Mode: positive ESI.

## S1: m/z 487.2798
mz:83.086 ab:3 (C6H11+)
mz:123.117 ab:4 (C9H15+)
mz:148.998 ab:32 (C2H7NaO4P+)
mz:259.102 ab:5
mz:335.185 ab:3
mz:339.287 ab:12 (C19H40NaO3+)
mz:485.114 ab:5
mz:485.272 ab:4
mz:485.356 ab:7
mz:487.281 ab:100 (C23H45NaO7P+ (precursor))
Which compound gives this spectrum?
Tentatively CCCCCCCCC=CCCCCCCCC(=O)OCC(O)COP(=O)(O)OCC or a related isomer (C23H45O7P, [M+Na]+). Likely class: Glycerophospholipids. A better scan would help confirm this. tR 9.1 min.
Possible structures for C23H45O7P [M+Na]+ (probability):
CCCCCCCCC=CCCCCCCCC(=O)OCC(O)COP(=O)(O)OCC, p=37%
CCCCCCCCC=CCCCCCCCC(=O)OCC(O)COP(=O)(OC)OC, p=20%
something else, p=43%

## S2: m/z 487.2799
mz:109.103 ab:6
mz:139.008 ab:5
mz:148.998 ab:49 (C2H7NaO4P+)
mz:259.100 ab:10
mz:339.290 ab:9 (C21H39O3+)
mz:375.169 ab:9
mz:392.752 ab:5
mz:485.113 ab:9
mz:485.365 ab:10
mz:487.278 ab:100 (C23H45NaO7P+ (precursor))
Annotation?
Likely formula C23H45O7P ([M+Na]+, ion C23H45NaO7P+). Likely class: Glycerophospholipids. A better scan would help confirm this. tR 9.2 min.
Possible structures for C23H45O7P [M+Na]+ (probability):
CCCCCCCCC=CCCCCCCCC(=O)OCC(O)COP(=O)(O)OCC, p=37%
CCCCCCCCC=CCCCCCCCC(=O)OCC(O)COP(=O)(OC)OC, p=20%
something else, p=43%

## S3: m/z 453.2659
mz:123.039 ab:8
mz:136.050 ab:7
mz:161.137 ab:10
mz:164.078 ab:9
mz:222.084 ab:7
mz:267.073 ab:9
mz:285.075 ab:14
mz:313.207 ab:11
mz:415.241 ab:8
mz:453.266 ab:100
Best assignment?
Ion formula probably C28H37O5+. A better scan would help confirm this. tR 9.2 min.

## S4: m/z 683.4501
mz:333.204 ab:12 (C18H30NaO4+)
mz:334.207 ab:2
mz:353.268 ab:17
mz:354.270 ab:4
mz:373.236 ab:2 (C21H34NaO4+)
mz:389.231 ab:7 (C21H34NaO5+)
mz:390.232 ab:2
mz:597.378 ab:2
mz:681.437 ab:4
mz:683.450 ab:100 (C39H64NaO8+ (precursor))
Identity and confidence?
Likely formula C39H64O8 ([M+Na]+, ion C39H64NaO8+). tR 9.2 min.

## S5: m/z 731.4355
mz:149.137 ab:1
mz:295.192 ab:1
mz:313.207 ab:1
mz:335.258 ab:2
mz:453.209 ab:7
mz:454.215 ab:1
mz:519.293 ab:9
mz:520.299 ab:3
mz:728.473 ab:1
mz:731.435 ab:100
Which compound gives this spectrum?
No confident formula. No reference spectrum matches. tR 9.2 min.

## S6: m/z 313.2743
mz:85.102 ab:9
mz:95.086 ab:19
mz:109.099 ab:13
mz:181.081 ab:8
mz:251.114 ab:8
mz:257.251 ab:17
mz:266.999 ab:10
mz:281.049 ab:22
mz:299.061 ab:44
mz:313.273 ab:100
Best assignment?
Fragments with one fitting formula: 95.086 C7H11+. No confident formula. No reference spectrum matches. tR 9.2 min.

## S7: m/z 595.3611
mz:133.104 ab:2
mz:171.117 ab:2 (C13H15+)
mz:247.132 ab:2
mz:281.180 ab:2
mz:315.194 ab:19 (C18H28NaO3+)
mz:316.191 ab:5
mz:371.221 ab:6
mz:592.286 ab:2
mz:593.293 ab:3
mz:595.363 ab:100 (C34H52NaO7+ (precursor))
What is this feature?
Ion formula probably C34H52NaO7+. tR 9.3 min.
Possible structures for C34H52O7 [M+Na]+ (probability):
CC(=O)OC1CC2C(C)(CCC(OC(C)=O)C2(C)C)C2=C1C1(C)C(O)CC(C(C)CCC=C(C)C(=O)O)C1(C)CC2, p=10%
CC(=O)OC1CCC2(C)C3=C(C(O)CC2C1(C)C)C1(C)C(OC(C)=O)CC(C(C)CCC=C(C)C(=O)O)C1(C)CC3, p=4%
something else, p=86%

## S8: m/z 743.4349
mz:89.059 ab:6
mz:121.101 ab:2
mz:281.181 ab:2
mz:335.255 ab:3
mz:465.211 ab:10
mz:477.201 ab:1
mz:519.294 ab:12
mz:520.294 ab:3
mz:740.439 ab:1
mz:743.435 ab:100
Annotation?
Fragments with one fitting formula: 121.101 C9H13+, 89.059 C4H9O2+. No confident formula. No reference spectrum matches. tR 9.3 min.

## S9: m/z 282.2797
mz:83.085 ab:7 (C6H11+)
mz:97.065 ab:4 (C6H9O+)
mz:97.101 ab:8 (C7H13+)
mz:100.075 ab:6 (C5H10NO+)
mz:111.117 ab:6 (C8H15+)
mz:114.091 ab:8 (C6H12NO+)
mz:135.115 ab:4
mz:247.244 ab:12
mz:265.254 ab:16 (C18H33O+ loss of NH3)
mz:282.280 ab:100 (C18H36NO+ (precursor))
Identity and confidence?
Tentatively the lipid FA 18:1 amide (C18H35NO, [M+H]+). tR 9.3 min.

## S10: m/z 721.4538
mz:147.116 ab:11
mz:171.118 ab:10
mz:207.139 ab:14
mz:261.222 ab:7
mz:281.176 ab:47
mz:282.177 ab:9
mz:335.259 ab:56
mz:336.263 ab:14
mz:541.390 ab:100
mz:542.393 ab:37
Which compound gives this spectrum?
Precursor loses C6H12O6 to 541.390. No confident formula. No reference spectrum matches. tR 9.3 min.

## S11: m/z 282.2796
mz:83.086 ab:9 (C6H11+)
mz:97.101 ab:9 (C7H13+)
mz:100.076 ab:7 (C5H10NO+)
mz:111.116 ab:5 (C8H15+)
mz:114.090 ab:8
mz:121.102 ab:6 (C9H13+)
mz:135.117 ab:6 (C10H15+)
mz:247.243 ab:13 (C18H31+ loss of H2O + NH3)
mz:265.254 ab:15
mz:282.279 ab:100 (C18H36NO+ (precursor))
Best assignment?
Likely formula C18H35NO ([M+H]+, ion C18H36NO+). tR 9.3 min.

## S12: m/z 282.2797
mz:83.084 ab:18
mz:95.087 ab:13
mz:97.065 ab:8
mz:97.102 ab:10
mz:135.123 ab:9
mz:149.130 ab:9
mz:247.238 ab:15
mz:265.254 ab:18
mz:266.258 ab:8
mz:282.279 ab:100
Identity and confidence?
The ion is C18H36NO+. tR 9.4 min.

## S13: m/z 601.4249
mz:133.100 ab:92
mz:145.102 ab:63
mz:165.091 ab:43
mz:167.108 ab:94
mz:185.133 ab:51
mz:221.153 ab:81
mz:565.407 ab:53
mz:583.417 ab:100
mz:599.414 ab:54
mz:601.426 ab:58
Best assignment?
The ion is C40H57O4+. tR 9.4 min.

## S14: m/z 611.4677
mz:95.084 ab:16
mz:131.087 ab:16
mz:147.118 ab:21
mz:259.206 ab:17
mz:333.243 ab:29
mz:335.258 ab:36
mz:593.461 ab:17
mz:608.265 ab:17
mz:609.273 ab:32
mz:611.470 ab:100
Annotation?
Ion formula probably C39H63O5+. tR 9.4 min.

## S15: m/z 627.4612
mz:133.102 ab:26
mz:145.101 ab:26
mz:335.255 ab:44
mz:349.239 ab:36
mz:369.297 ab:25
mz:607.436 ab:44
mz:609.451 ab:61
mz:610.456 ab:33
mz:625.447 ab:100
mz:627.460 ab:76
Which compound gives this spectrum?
Ion formula probably C39H63O6+. A better scan would help confirm this. tR 9.5 min.

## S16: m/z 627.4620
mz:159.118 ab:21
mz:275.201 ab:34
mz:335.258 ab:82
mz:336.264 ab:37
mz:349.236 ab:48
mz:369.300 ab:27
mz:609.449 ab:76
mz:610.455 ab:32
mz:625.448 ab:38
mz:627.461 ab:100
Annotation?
Ion formula probably C39H63O6+. tR 9.5 min.

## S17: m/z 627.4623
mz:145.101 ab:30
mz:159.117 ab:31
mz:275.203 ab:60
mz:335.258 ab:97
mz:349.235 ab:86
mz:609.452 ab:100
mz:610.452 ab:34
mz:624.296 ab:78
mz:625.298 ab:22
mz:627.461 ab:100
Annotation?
The ion is C39H63O6+. tR 9.5 min.

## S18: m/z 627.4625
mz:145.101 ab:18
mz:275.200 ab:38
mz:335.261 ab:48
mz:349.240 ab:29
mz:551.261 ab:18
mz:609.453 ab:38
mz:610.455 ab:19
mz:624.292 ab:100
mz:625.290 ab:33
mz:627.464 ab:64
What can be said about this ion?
Ion formula probably C39H63O6+. tR 9.5 min.

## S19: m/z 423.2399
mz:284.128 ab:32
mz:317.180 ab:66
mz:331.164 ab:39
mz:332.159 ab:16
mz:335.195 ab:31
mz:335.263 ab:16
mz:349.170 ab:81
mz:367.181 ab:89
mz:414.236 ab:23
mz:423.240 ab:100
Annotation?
No confident formula. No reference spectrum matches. tR 9.5 min.

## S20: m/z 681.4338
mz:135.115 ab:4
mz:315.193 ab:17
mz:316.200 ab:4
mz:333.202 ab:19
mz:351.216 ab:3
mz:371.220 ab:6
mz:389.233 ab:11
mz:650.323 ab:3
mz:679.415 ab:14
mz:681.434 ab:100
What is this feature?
Ion formula probably C39H62NaO8+. A better scan would help confirm this. tR 9.6 min.

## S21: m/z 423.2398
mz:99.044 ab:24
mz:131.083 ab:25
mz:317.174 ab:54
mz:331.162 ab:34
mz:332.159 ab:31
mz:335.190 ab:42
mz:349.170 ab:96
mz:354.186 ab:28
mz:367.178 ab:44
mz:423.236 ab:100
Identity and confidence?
Precursor loses C4H8 to 367.178. No confident formula. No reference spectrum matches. tR 9.6 min.

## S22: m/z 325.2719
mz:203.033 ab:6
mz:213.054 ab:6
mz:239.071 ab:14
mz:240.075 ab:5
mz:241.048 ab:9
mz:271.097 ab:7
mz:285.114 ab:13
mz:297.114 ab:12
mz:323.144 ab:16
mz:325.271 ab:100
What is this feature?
Ion formula probably C18H38NaO3+. Another ion of the same compound would help confirm this. tR 9.6 min.

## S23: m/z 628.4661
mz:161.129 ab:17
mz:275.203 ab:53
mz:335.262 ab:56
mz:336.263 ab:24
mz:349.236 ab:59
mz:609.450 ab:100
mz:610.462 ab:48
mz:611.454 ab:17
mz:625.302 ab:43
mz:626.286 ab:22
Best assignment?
Ion formula probably C39H63O6+. The selected precursor is its M+1 isotope peak. tR 9.6 min.

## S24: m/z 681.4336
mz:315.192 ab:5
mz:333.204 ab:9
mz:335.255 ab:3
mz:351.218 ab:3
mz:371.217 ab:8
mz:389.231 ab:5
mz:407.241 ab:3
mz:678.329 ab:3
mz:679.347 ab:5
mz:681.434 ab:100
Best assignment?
Ion formula probably C39H62NaO8+. tR 9.6 min.

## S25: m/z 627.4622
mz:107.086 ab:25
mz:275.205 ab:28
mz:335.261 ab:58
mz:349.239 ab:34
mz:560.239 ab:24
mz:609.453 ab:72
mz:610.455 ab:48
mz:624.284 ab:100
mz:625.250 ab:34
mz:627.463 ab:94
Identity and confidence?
Ion formula probably C39H63O6+. tR 9.6 min.

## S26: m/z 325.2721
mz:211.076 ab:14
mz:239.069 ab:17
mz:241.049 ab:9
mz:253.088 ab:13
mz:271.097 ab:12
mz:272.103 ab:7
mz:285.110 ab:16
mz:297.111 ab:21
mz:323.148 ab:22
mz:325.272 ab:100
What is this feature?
Ion formula probably C18H38NaO3+. Another ion of the same compound would help confirm this. Some main peaks are unassigned, so the spectrum may be mixed. tR 9.6 min.

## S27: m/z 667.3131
mz:225.139 ab:7 (C15H17N2+)
mz:423.236 ab:8
mz:459.181 ab:6
mz:515.208 ab:6 (C31H31O7+)
mz:547.230 ab:22 (C30H33N3O7+•)
mz:548.239 ab:7 (C30H34N3O7+)
mz:549.242 ab:10
mz:621.269 ab:100 (C36H37N4O6+ loss of C2H6O)
mz:622.268 ab:36 (C37H38N2O7+•)
mz:623.267 ab:9
Best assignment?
Ion formula probably C38H43N4O7+. tR 9.6 min.
Possible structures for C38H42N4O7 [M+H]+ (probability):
CCOC(=O)CC(O)=c1c(C)c2[nH]c1=CC1=NC(=CC3=NC(=CC4=NC(=C2)C(C)=C4CCC(=O)OC)C(CCC(=O)OC)=C3C)C(C)=C1C, p=14%
C=Cc1c2[nH]c(c1C)C=C1N=C(C(=C(O)C(=O)OC)C3=NC(=CC4=NC(=C2)C(C)=C4CC)C(C)=C3C(=O)OC)C(CCC(=O)OCC)C1C, p=5%
something else, p=81%

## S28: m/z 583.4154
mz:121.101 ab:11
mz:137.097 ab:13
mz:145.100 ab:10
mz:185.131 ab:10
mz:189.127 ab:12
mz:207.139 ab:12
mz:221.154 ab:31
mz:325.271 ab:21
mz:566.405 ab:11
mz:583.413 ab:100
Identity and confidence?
Ion formula probably C40H55O3+. tR 9.6 min.

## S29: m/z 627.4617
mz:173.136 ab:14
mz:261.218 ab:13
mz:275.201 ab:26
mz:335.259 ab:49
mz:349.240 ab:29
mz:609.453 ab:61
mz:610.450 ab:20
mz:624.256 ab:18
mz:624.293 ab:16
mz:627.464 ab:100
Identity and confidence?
Ion formula probably C39H63O6+. tR 9.6 min.

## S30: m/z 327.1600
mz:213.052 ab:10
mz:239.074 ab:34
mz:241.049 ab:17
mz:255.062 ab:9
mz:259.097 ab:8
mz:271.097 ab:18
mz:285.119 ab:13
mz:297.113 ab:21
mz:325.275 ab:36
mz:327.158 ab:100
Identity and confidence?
The ion is C20H23O4+. A better scan would help confirm this. tR 9.6 min.

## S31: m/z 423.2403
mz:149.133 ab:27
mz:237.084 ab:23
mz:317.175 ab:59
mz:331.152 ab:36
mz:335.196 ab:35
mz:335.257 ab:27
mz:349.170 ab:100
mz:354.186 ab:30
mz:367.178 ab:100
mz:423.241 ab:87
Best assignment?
Precursor loses C4H8 to 367.178. Fragments with one fitting formula: 149.133 C11H17+. No confident formula. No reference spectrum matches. tR 9.6 min.

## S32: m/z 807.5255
mz:135.121 ab:14
mz:275.201 ab:34 (C18H27O2+)
mz:335.259 ab:100 (C21H35O3+)
mz:336.264 ab:19
mz:349.238 ab:43 (C21H33O4+)
mz:609.452 ab:70 (C39H61O5+)
mz:610.446 ab:21 (C35H62O8+•)
mz:627.465 ab:68
mz:628.467 ab:36
mz:789.514 ab:15 (C45H73O11+ loss of H2O)
Identity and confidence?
Ion formula probably C45H75O12+. tR 9.6 min.

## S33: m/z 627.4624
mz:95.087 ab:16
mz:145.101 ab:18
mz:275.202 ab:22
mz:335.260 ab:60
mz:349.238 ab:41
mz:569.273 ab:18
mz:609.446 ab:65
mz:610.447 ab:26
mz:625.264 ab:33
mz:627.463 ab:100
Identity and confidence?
Ion formula probably C39H63O6+. tR 9.6 min.

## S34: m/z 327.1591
mz:239.071 ab:10 (C15H11O3+ loss of C5H12O)
mz:241.049 ab:11 (C14H9O4+ loss of C6H14)
mz:255.062 ab:7
mz:259.097 ab:6 (C15H15O4+ loss of C5H8)
mz:271.094 ab:24
mz:285.112 ab:15 (C17H17O4+ loss of C3H6)
mz:286.120 ab:6 (C17H18O4+•)
mz:297.112 ab:17 (C18H17O4+ loss of C2H6)
mz:325.277 ab:6
mz:327.159 ab:100 (C20H23O4+ (precursor))
Which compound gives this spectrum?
Likely formula C20H22O4 ([M+H]+, ion C20H23O4+). tR 9.6 min.
Possible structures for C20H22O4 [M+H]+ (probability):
Dentatin, C=CC(C)(C)c1c2c(c(OC)c3ccc(=O)oc13)C=CC(C)(C)O2, p=29%
C=CC(C)(C)c1c(OC)c2c(c3ccc(=O)oc13)OC(C)(C)C=C2, p=17%
something else, p=54%

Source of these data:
Organism or sample type: Citrus sinensis
MS platform: maXis 4G
Preparation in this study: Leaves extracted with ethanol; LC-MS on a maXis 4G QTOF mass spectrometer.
Sample: extract: ethanol; method: maXis 4G LC-MS; material: leaf
Dataset: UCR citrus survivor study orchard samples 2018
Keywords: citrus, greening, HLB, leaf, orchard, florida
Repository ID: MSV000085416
